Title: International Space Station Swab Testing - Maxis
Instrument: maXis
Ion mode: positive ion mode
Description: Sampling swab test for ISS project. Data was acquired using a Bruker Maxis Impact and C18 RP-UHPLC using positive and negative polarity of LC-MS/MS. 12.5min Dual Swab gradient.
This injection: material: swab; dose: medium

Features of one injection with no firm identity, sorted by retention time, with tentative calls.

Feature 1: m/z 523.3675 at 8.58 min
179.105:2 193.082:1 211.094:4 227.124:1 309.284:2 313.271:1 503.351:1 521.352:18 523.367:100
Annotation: Ion formula probably C28H52NaO7+.

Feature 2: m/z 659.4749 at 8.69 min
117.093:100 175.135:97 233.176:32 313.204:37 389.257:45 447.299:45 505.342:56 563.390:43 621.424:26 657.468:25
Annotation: Low-mass fragments fit 117.093 C6H13O2+. Candidate ion formulas, none certain: C36H67O10+ (score 0.20, explains 87%). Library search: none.

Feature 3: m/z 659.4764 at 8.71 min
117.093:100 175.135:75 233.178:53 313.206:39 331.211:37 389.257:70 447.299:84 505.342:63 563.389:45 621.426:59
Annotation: Low-mass fragments fit 117.093 C6H13O2+. Candidate ion formulas, none certain: C36H67O10+ (score 0.25, explains 84%). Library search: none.

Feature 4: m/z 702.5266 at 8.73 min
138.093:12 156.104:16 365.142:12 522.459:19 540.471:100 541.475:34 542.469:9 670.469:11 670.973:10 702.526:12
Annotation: Precursor loses C6H10O5 to 540.471, C6H12O6 to 522.459. Low-mass fragments fit 156.104 C8H14NO2+. Candidate ion formulas, none certain: C42H72NO7+ (score 0.11, explains 87%). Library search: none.

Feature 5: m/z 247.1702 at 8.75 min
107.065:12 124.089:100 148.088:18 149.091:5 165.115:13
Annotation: Possibly a dimer of the ion at 124.089. Candidate ion formulas, none certain: C16H23O2+ (score 0.52, explains 60%). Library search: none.

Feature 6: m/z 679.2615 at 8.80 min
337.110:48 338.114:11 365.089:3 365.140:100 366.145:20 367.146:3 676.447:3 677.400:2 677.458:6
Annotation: Candidate ion formulas, none certain: C33H43O15+ (score 0.38, explains 76%). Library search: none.

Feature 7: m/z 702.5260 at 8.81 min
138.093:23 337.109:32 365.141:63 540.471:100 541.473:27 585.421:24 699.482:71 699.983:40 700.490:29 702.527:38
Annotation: Precursor loses C6H10O5 to 540.471. Formula: undetermined. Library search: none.

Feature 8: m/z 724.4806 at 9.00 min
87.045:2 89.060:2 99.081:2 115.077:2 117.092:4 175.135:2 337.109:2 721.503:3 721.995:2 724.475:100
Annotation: Low-mass fragments fit 89.060 C4H9O2+, 87.045 C4H7O2+. Often a marker: 89.060 (polyethylene glycol unit); isomers are possible. Formula: undetermined. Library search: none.

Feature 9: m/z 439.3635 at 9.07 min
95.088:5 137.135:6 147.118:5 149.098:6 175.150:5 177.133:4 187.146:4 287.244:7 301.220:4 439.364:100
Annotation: Low-mass fragments fit 137.135 C10H17+. Candidate ion formulas, none certain: C24H47N4O3+ (score 0.19, explains 66%). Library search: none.

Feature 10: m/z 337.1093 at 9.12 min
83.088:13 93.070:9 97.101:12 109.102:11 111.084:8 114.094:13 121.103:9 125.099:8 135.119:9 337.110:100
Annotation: Low-mass fragments fit 135.119 C10H15+, 121.103 C9H13+, 114.094 C6H12NO+, 97.101 C7H13+, 83.088 C6H11+. Candidate ion formulas, none certain: C20H18ClN2O+ (score 0.18, explains 67%). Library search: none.

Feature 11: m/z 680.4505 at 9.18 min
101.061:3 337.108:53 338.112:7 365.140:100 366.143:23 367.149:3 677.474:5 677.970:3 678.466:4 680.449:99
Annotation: Candidate ion formulas, none certain: C34H67NO10P+ (score 0.28, explains 81%). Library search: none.

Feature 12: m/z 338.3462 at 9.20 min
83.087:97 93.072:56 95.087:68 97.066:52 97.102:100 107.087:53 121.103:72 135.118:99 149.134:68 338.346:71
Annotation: Likely formula C22H43NO ([M+H]+, ion C22H44NO+). Class: Fatty Acyls.
Peaks:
- m/z 338.346 C22H44NO+ precursor
- m/z 149.134 C11H17+
- m/z 135.118 C10H15+
- m/z 121.103 C9H13+
- m/z 107.087 C8H11+
- m/z 97.102 C7H13+
- m/z 97.066 C6H9O+
- m/z 95.087 C7H11+
- m/z 93.072 C7H9+
- m/z 83.087 C6H11+

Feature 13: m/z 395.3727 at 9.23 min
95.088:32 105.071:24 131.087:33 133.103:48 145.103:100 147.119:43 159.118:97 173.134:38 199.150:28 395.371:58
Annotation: Low-mass fragments fit 95.088 C7H11+. Formula: undetermined. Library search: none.

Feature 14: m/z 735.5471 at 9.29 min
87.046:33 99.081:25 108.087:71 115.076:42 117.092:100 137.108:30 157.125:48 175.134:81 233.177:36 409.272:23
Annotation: Low-mass fragments fit 157.125 C9H17O2+, 87.046 C4H7O2+. Formula: undetermined. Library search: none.

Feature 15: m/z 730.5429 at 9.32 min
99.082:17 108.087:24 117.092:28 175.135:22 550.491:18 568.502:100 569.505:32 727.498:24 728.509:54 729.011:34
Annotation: Formula: undetermined. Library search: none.

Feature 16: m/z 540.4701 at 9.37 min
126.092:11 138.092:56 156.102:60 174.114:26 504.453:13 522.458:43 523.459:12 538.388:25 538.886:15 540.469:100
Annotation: Probably Cer 32:2;O4, C32H61NO5, as [M+H]+.
Peaks:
- m/z 540.469 C32H62NO5+ precursor
- m/z 522.458 C32H60NO4+ (loss of H2O)
- m/z 174.114 C8H16NO3+
- m/z 156.102 C8H14NO2+
- m/z 138.092 C8H12NO+
- m/z 126.092 C7H12NO+

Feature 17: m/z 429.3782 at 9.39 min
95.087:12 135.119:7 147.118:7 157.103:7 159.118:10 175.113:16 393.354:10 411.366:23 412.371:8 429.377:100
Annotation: [M+H]+ of C29H48O2; a weak lead is CCC(CCC(C)C1CCC2C3C(=O)C=C4CC(O)CCC4(C)C3CCC12C)C(C)C or something close to it. Class: Steroids and steroid derivatives.
Structure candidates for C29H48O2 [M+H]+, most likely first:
- CCC(CCC(C)C1CCC2C3C(=O)C=C4CC(O)CCC4(C)C3CCC12C)C(C)C: 35%
- CCC(CCC(C)C1CCC2C3C(C=O)=C4CC(O)CCC4(C)C3CCC12C)C(C)C: 7%
- Stigmastane-3,6-dione, CCC(CCC(C)C1CCC2C3CC(=O)C4CC(=O)CCC4(C)C3CCC12C)C(C)C: 5%
- none of these: 53%
Peaks:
- m/z 429.377 C29H49O2+ precursor
- m/z 411.366 C29H47O+ (loss of H2O)
- m/z 393.354 C29H45+ (loss of 2 H2O)
- m/z 175.113 C12H15O+
- m/z 159.118 C12H15+
- m/z 157.103 C12H13+
- m/z 147.118 C11H15+
- m/z 135.119 C10H15+
- m/z 95.087 C7H11+

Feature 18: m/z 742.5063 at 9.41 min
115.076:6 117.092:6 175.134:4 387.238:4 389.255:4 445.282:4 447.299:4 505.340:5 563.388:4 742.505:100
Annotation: Candidate ion formulas, none certain: C40H72NO11+ (score 0.11, explains 81%). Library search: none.

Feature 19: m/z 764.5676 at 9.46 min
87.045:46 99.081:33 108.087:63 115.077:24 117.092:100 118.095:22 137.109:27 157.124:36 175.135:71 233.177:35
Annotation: Low-mass fragments fit 137.109 C8H13N2+, 87.045 C4H7O2+. Formula: undetermined. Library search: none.

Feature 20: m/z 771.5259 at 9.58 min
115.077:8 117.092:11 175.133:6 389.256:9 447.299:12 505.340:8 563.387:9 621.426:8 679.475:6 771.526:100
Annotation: Formula: undetermined. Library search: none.

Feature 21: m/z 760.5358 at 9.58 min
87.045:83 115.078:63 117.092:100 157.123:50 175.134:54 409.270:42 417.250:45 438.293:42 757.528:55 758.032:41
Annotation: Low-mass fragments fit 115.078 C6H11O2+, 87.045 C4H7O2+. Formula: undetermined. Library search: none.

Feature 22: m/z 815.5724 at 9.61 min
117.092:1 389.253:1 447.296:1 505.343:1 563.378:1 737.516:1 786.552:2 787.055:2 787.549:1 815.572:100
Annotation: Precursor loses C2H4 to 787.549. Formula: undetermined. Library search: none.

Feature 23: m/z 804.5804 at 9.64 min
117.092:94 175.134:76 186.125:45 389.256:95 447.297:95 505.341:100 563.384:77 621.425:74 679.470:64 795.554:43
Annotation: Formula: undetermined. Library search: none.

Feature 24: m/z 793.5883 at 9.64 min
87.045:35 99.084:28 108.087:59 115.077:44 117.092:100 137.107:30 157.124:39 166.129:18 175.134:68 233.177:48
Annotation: Low-mass fragments fit 157.124 C9H17O2+, 87.045 C4H7O2+. Formula: undetermined. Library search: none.

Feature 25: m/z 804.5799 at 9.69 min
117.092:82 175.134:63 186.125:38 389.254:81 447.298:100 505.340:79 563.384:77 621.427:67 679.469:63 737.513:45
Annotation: Formula: undetermined. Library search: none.

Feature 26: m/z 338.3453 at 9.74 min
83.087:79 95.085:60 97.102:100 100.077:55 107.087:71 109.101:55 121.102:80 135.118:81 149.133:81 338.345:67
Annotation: Likely formula C22H43NO ([M+H]+, ion C22H44NO+). Class: Fatty Acyls.
Peaks:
- m/z 338.345 C22H44NO+ precursor
- m/z 149.133 C11H17+
- m/z 135.118 C10H15+
- m/z 121.102 C9H13+
- m/z 109.101 C8H13+
- m/z 107.087 C8H11+
- m/z 100.077 C5H10NO+
- m/z 97.102 C7H13+
- m/z 95.085 C7H11+
- m/z 83.087 C6H11+

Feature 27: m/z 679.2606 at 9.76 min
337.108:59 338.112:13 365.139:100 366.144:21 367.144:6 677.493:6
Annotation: Candidate ion formulas, none certain: C33H43O15+ (score 0.45, explains 86%). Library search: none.

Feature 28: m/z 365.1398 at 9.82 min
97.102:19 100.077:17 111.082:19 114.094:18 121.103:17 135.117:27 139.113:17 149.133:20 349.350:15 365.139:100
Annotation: Low-mass fragments fit 121.103 C9H13+, 97.102 C7H13+. Candidate ion formulas, none certain: C22H22ClN2O+ (score 0.12, explains 72%). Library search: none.

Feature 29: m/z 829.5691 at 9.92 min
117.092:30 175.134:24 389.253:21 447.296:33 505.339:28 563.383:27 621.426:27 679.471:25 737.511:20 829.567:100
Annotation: Formula: undetermined. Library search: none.

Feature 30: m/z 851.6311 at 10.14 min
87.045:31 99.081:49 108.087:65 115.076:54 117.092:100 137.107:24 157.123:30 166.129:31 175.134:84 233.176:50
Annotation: Low-mass fragments fit 87.045 C4H7O2+. Formula: undetermined. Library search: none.
